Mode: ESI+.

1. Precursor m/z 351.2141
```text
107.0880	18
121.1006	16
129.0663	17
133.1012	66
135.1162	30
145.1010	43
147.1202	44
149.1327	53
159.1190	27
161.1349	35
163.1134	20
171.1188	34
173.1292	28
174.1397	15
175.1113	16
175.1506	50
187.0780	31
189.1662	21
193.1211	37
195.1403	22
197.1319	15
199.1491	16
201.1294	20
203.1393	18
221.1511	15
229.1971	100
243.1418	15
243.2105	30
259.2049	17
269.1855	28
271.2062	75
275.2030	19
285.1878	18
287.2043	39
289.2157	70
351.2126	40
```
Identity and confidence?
Best ion formula, uncertain: C20H31O5+. The call may need more than this one scan. Retention time: 279 s.

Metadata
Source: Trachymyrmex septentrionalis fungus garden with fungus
Acquired on: maXis
Study design: Fungus gardens of the ant Trachymyrmex septentrionalis colonized with the fungal strain JKS1884 were deconstructed into many sub-samples and extracted for metabolomics. The design maps chemistry across fungus garden pieces, with ants, blanks and standards as controls.
Run details: strain: JKS1884; method: C18 reverse phase, ESI positive, maXis Q-TOF; extract: dichloromethane-methanol 2:1; material: fungus garden
Project: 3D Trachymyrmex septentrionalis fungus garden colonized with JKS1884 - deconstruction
